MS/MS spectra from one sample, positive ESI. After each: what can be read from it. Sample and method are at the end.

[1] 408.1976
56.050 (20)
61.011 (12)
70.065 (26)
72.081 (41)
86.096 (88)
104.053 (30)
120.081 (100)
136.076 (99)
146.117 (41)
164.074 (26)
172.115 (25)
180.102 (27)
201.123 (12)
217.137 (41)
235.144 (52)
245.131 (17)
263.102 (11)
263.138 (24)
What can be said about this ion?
Best ion formula, uncertain: C17H34N3O4S2+. Elutes at 2.4 min.
Peak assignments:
- 56.050 C3H6N+
- 61.011 C2H5S+
- 70.065 C4H8N+
- 72.081 C4H10N+
- 86.096 C5H12N+
- 104.053 C4H10NS+
- 120.081 C8H10N+
- 136.076 C8H10NO+
- 146.117 C7H16NO2+
- 164.074 C6H14NO2S+
- 172.115 C9H18NS+
- 180.102 C10H14NO2+
- 201.123 C9H17N2O3+
- 217.137 C10H21N2OS+
- 245.131 C11H21N2O2S+

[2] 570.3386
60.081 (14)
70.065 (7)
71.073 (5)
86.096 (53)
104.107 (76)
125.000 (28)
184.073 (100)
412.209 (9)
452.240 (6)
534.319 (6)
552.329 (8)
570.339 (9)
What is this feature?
Tentatively the lipid LPC 18:1;O3 (C26H52NO10P, [M+H]+). This scan alone may not settle the call. Elutes at 2.5 min.
Peak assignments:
- 60.081 C3H10N+
- 70.065 C4H8N+
- 86.096 C5H12N+
- 104.107 C5H14NO+
- 125.000 C2H6O4P+
- 184.073 C5H15NO4P+
- 412.209 C17H35NO8P+
- 452.240 C20H39NO8P+
- 534.319 C26H49NO8P+ (2 H2O lost)
- 552.329 C26H51NO9P+ (H2O lost)
- 570.339 C26H53NO10P+ precursor

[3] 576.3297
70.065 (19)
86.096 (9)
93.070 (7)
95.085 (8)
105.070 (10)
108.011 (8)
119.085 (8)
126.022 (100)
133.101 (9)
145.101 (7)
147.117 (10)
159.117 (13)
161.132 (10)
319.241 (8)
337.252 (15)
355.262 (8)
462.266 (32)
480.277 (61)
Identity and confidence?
Low-mass fragments fit 161.132 C12H17+, 159.117 C12H15+, 147.117 C11H15+, 145.101 C11H13+, 133.101 C10H13+, 119.085 C9H11+, 105.070 C8H9+, 95.085 C7H11+, 93.070 C7H9+, 86.096 C5H12N+, 70.065 C4H8N+. Often a marker: 70.065 (proline immonium); isomers are possible. Formula: undetermined. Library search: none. Elutes at 2.5 min.

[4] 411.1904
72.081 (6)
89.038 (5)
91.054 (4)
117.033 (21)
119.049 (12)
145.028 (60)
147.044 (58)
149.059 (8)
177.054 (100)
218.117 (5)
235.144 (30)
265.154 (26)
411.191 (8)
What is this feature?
Likely COc1cc(C=CC(=O)NCCCCNC(=O)C=Cc2ccc(O)cc2)ccc1O (C23H26N2O5, [M+H]+). Likely class: Cinnamic acids and derivatives. Elutes at 2.5 min.
Peak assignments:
- 72.081 C4H10N+
- 89.038 C7H5+
- 91.054 C7H7+ benzyl/tropylium
- 117.033 C8H5O+
- 119.049 C8H7O+
- 145.028 C9H5O2+
- 147.044 C9H7O2+ coumaroyl acylium
- 149.059 C9H9O2+
- 177.054 C10H9O3+ feruloyl acylium
- 218.117 C13H16NO2+
- 235.144 C13H19N2O2+
- 265.154 C14H21N2O3+
- 411.191 C23H27N2O5+ precursor
Candidates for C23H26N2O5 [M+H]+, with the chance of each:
- 73% COc1cc(C=CC(=O)NCCCCNC(=O)C=Cc2ccc(O)cc2)ccc1O
- 4% Coumaroyl feruloylputrescine, COc1cc(C=CC(=O)N(CCCCN)C(=O)C=Cc2ccc(O)cc2)ccc1O
- 23% something else

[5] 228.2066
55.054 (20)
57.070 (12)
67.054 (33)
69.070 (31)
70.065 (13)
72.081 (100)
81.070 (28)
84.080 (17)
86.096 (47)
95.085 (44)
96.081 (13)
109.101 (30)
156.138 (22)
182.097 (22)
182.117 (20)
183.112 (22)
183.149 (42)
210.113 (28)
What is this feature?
Ion formula C12H26N3O+; adduct and structure open. This scan alone may not settle the call. Elutes at 2.5 min.
Peak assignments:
- 55.054 C4H7+
- 57.070 C4H9+
- 67.054 C5H7+
- 69.070 C5H9+
- 70.065 C4H8N+
- 72.081 C4H10N+
- 81.070 C6H9+
- 84.080 C5H10N+
- 86.096 C5H12N+
- 95.085 C7H11+
- 96.081 C6H10N+
- 109.101 C8H13+
- 156.138 C9H18NO+ (C3H8N2 lost)
- 183.149 C10H19N2O+ (C2H7N lost)

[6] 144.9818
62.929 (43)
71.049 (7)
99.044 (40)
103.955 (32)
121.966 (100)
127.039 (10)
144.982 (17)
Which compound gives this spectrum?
Likely inorganic or metal-containing ion. Elutes at 2.6 min.

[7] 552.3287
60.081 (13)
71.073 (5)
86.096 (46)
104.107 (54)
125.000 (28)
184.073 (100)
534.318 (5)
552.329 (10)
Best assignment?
Tentatively the lipid LPC 18:2;O2 (C26H50NO9P, [M+H]+). Elutes at 2.6 min.
Peak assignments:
- 60.081 C3H10N+
- 86.096 C5H12N+
- 104.107 C5H14NO+
- 125.000 C2H6O4P+
- 184.073 C5H15NO4P+
- 534.318 C26H49NO8P+ (H2O lost)
- 552.329 C26H51NO9P+ precursor

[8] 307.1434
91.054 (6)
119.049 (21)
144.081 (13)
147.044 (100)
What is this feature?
[M+H]+ of C19H18N2O2; best candidate, uncertain: O=C(C=Cc1ccc(O)cc1)NCCc1c[nH]c2ccccc12. Likely class: Indoles and derivatives. Elutes at 2.6 min.
Peak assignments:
- 91.054 C7H7+
- 119.049 C8H7O+
- 144.081 C10H10N+
- 147.044 C9H7O2+
Candidates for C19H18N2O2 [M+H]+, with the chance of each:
- 56% O=C(C=Cc1ccc(O)cc1)NCCc1c[nH]c2ccccc12
- 3% O=C(C=Cc1ccc(O)cc1)NCCc1cc2ccccc2[nH]1
- 41% something else

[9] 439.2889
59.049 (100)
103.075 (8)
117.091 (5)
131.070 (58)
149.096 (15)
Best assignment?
Likely formula C21H42O9 ([M+H]+, ion C21H43O9+). Likely class: Organooxygen compounds. Elutes at 2.6 min.
Peak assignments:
- 59.049 C3H7O+
- 103.075 C5H11O2+
- 117.091 C6H13O2+
- 131.070 C6H11O3+
- 149.096 C10H13O+
Candidates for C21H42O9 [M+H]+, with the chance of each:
- 15% CC(O)COC(C)COC(C)COC(C)COC(C)COC(C)COC(C)C(=O)O (in silico)
- 9% CC(O)COC(C)COC(C)COC(C)COC(C)COC(C)COCCC(=O)O
- 76% something else

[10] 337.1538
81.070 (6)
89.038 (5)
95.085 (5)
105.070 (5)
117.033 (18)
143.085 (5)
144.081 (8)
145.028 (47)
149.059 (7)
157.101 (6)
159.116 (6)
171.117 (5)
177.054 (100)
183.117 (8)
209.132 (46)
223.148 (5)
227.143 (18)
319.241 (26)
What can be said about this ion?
[M+H]+ of C20H20N2O3; best candidate, uncertain: COc1cc(C=CC(=O)NCCc2c[nH]c3ccccc23)ccc1O. Elutes at 2.6 min.
Peak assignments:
- 81.070 C6H9+
- 89.038 C7H5+
- 95.085 C7H11+
- 105.070 C8H9+
- 117.033 C8H5O+
- 143.085 C11H11+
- 144.081 C10H10N+
- 145.028 C9H5O2+
- 149.059 C9H9O2+
- 157.101 C12H13+
- 159.116 C12H15+
- 171.117 C13H15+
- 177.054 C10H9O3+
- 183.117 C14H15+
- 209.132 C16H17+
- 223.148 C17H19+
- 227.143 C16H19O+
Candidates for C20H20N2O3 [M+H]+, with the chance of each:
- 55% COc1cc(C=CC(=O)NCCc2c[nH]c3ccccc23)ccc1O
- 45% something else

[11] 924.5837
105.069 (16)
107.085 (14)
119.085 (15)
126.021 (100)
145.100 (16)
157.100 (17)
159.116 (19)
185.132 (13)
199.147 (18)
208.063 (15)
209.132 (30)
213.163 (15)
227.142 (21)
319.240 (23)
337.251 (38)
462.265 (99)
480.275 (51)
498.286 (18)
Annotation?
Low-mass fragments fit 159.116 C12H15+, 157.100 C12H13+, 145.100 C11H13+, 119.085 C9H11+, 107.085 C8H11+, 105.069 C8H9+. Formula: undetermined. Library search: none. Elutes at 2.7 min.

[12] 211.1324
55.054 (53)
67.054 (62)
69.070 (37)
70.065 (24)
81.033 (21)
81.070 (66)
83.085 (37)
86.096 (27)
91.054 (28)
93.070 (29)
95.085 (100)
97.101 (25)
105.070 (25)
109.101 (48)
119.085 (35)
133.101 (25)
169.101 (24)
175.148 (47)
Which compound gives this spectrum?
Low-mass fragments fit 133.101 C10H13+, 119.085 C9H11+, 109.101 C8H13+, 105.070 C8H9+, 97.101 C7H13+, 95.085 C7H11+, 93.070 C7H9+, 91.054 C7H7+, 86.096 C5H12N+, 83.085 C6H11+, 81.070 C6H9+, 81.033 C5H5O+, 69.070 C5H9+, 67.054 C5H7+, 55.054 C4H7+. Often a marker: 91.054 (benzyl or tropylium), 86.096 (leucine or isoleucine immonium); isomers are possible. Formula: undetermined. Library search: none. Elutes at 2.7 min.

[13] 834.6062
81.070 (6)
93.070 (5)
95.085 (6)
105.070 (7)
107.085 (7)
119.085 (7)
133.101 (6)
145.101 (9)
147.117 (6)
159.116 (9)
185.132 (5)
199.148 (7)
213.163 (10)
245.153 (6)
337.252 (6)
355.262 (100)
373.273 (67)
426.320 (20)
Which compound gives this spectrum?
[2M+NH4]+ of C24H40O5; best candidate, uncertain: cholic acid, CC(CCC(=O)O)C1CCC2C3C(O)CC4CC(O)CCC4(C)C3CC(O)C12C. Likely class: Steroids and steroid derivatives. This ion alone may not settle the call. Elutes at 2.7 min.
Peak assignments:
- 81.070 C6H9+
- 93.070 C7H9+
- 95.085 C7H11+
- 105.070 C8H9+
- 107.085 C8H11+
- 119.085 C9H11+
- 133.101 C10H13+
- 145.101 C11H13+
- 147.117 C11H15+
- 159.116 C12H15+
- 185.132 C14H17+
- 199.148 C15H19+
- 213.163 C16H21+
- 245.153 C16H21O2+
- 337.252 C24H33O+
- 355.262 C24H35O2+
- 373.273 C24H37O3+
- 426.320 C24H44NO5+

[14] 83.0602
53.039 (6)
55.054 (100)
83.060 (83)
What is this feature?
Likely formula C4H6N2 ([M+H]+, ion C4H7N2+). Elutes at 2.7 min.

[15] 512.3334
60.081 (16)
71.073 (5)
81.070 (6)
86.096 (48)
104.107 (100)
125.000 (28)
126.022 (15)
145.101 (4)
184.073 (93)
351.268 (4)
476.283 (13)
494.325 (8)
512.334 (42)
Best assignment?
Tentatively the lipid LPC 16:0;O (C24H50NO8P, [M+H]+). Elutes at 2.7 min.
Peak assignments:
- 60.081 C3H10N+
- 81.070 C6H9+
- 86.096 C5H12N+
- 104.107 C5H14NO+
- 125.000 C2H6O4P+
- 145.101 C11H13+
- 184.073 C5H15NO4P+
- 494.325 C24H49NO7P+ (H2O lost)
- 512.334 C24H51NO8P+ precursor

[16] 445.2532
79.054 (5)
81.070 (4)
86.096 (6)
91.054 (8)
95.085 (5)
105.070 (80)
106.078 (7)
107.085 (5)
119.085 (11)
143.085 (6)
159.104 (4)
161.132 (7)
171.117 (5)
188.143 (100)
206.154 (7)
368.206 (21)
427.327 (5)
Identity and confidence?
Low-mass fragments fit 171.117 C13H15+, 161.132 C12H17+, 143.085 C11H11+, 119.085 C9H11+, 105.070 C8H9+, 91.054 C7H7+, 86.096 C5H12N+. Ranked ion formulas (unconfirmed): C21H37N2O8+, score 0.37. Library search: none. Elutes at 2.8 min.

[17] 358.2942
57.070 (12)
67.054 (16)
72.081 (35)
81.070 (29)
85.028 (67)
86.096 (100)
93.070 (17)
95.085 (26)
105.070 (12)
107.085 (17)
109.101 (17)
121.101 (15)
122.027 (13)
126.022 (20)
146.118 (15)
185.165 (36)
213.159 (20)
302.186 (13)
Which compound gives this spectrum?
Low-mass fragments fit 146.118 C7H16NO2+, 121.101 C9H13+, 109.101 C8H13+, 107.085 C8H11+, 105.070 C8H9+, 95.085 C7H11+, 93.070 C7H9+, 86.096 C5H12N+, 85.028 C4H5O2+, 81.070 C6H9+, 72.081 C4H10N+, 67.054 C5H7+, 57.070 C4H9+. Often a marker: 86.096 (leucine or isoleucine immonium); isomers are possible. Formula: undetermined. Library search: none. Elutes at 2.8 min.

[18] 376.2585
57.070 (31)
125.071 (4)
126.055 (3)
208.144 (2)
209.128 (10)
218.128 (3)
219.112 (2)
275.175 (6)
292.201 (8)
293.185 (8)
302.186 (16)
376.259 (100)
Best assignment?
Likely CC(C)(C)C(=O)Nc1cc(NC(=O)C(C)(C)C)cc(NC(=O)C(C)(C)C)c1 (C21H33N3O3, [M+H]+). Likely class: Benzene and substituted derivatives. Elutes at 2.8 min.
Peak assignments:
- 57.070 C4H9+
- 125.071 C6H9N2O+
- 126.055 C6H8NO2+
- 208.144 C11H18N3O+
- 209.128 C11H17N2O2+
- 218.128 C12H16N3O+
- 219.112 C12H15N2O2+
- 275.175 C16H23N2O2+
- 292.201 C16H26N3O2+ (C5H8O lost)
- 293.185 C16H25N2O3+ (C5H9N lost)
- 302.186 C17H24N3O2+ (C4H10O lost)
- 376.259 C21H34N3O3+ precursor
Candidates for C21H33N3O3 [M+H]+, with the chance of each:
- 75% CC(C)(C)C(=O)Nc1cc(NC(=O)C(C)(C)C)cc(NC(=O)C(C)(C)C)c1
- 25% something else

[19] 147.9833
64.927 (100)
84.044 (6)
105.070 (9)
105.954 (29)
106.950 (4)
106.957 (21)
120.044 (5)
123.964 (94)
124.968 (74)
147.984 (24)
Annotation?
Likely inorganic or metal-containing ion. Elutes at 2.8 min.

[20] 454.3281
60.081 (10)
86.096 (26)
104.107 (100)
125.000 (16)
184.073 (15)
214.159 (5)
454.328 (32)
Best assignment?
Likely the lipid LPC O-14:0 (C22H48NO6P, [M+H]+). Elutes at 2.9 min.
Peak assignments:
- 60.081 C3H10N+
- 86.096 C5H12N+
- 104.107 C5H14NO+
- 125.000 C2H6O4P+
- 184.073 C5H15NO4P+
- 214.159 C15H20N+
- 454.328 C22H49NO6P+ precursor

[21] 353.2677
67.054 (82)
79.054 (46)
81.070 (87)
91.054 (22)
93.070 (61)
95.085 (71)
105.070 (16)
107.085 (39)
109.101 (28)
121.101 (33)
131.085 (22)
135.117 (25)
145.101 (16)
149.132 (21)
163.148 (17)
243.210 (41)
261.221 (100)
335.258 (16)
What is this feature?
Tentatively the lipid MG 18:3 (C21H36O4, [M+H]+). Elutes at 2.9 min.
Peak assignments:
- 67.054 C5H7+
- 79.054 C6H7+
- 81.070 C6H9+
- 91.054 C7H7+
- 93.070 C7H9+
- 95.085 C7H11+
- 105.070 C8H9+
- 107.085 C8H11+
- 109.101 C8H13+
- 121.101 C9H13+
- 131.085 C10H11+
- 135.117 C10H15+
- 145.101 C11H13+
- 149.132 C11H17+
- 163.148 C12H19+
- 243.210 C18H27+
- 261.221 C18H29O+ (C3H8O3 lost)
- 335.258 C21H35O3+ (H2O lost)

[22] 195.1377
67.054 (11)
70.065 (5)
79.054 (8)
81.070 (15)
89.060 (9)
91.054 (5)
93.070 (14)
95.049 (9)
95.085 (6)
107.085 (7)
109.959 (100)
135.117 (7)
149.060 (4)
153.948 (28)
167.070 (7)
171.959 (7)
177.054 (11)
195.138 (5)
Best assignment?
Ion formula C12H19O2+; adduct and structure open. Some main peaks are unassigned, so the spectrum may be mixed. Elutes at 2.9 min.

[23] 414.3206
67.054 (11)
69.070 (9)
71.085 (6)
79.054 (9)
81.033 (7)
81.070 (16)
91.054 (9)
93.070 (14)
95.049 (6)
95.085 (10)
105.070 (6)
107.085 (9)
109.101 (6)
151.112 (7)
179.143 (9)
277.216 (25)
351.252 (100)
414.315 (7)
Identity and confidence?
Best ion formula, uncertain: C23H44NO5+. Likely class: Fatty Acyls. This scan alone may not settle the call. Elutes at 2.9 min.
Peak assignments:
- 67.054 C5H7+
- 69.070 C5H9+
- 71.085 C5H11+
- 79.054 C6H7+
- 81.033 C5H5O+
- 81.070 C6H9+
- 91.054 C7H7+
- 93.070 C7H9+
- 95.049 C6H7O+
- 95.085 C7H11+
- 105.070 C8H9+
- 107.085 C8H11+
- 109.101 C8H13+
- 151.112 C10H15O+
- 179.143 C12H19O+
- 351.252 C21H35O4+ (C2H9NO lost)

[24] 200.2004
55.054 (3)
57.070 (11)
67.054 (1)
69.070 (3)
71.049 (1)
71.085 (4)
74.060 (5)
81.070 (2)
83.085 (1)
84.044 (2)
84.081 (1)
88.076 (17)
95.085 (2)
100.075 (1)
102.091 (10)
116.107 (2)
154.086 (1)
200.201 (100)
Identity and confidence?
[M+H]+ of C12H25NO; probably Dodecanamide, CCCCCCCCCCCC(N)=O or a near isomer. Likely class: Fatty Acyls. Elutes at 2.9 min.
Peak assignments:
- 55.054 C4H7+
- 57.070 C4H9+
- 67.054 C5H7+
- 69.070 C5H9+
- 71.049 C4H7O+
- 71.085 C5H11+
- 74.060 C3H8NO+
- 81.070 C6H9+
- 83.085 C6H11+
- 84.081 C5H10N+
- 88.076 C4H10NO+
- 95.085 C7H11+
- 100.075 C5H10NO+
- 102.091 C5H12NO+ (C7H14 lost)
- 116.107 C6H14NO+ (C6H12 lost)
- 200.201 C12H26NO+ precursor
Candidates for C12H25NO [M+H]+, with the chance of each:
- 74% Dodecanamide, CCCCCCCCCCCC(N)=O
- 26% something else

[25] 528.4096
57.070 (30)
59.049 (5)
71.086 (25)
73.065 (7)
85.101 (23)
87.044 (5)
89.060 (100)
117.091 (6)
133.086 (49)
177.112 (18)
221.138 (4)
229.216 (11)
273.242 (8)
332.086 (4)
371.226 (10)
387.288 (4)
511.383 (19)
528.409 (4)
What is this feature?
[M+NH4]+ of C26H54O9; probably CCCCCCCCCCOCCOCCOCCOCCOCCOCCOCCOCCO or a near isomer. Likely class: Organooxygen compounds. Elutes at 3.0 min.
Peak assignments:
- 57.070 C4H9+
- 59.049 C3H7O+
- 71.086 C5H11+
- 73.065 C4H9O+
- 85.101 C6H13+
- 87.044 C4H7O2+
- 89.060 C4H9O2+
- 117.091 C6H13O2+
- 133.086 C6H13O3+
- 177.112 C8H17O4+
- 221.138 C10H21O5+
- 229.216 C14H29O2+
- 273.242 C16H33O3+
- 371.226 C16H35O9+
- 511.383 C26H55O9+ (NH3 lost)
- 528.409 C26H58NO9+ precursor
Candidates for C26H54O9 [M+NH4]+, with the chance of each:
- 70% CCCCCCCCCCOCCOCCOCCOCCOCCOCCOCCOCCO
- 30% something else

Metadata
Source: Mus musculus
Mass spectrometer: Q Exactive
Method: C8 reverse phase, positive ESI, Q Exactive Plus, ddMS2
Material: stomach tissue
Dataset: Mice GIMap Stomach Positive
Accession: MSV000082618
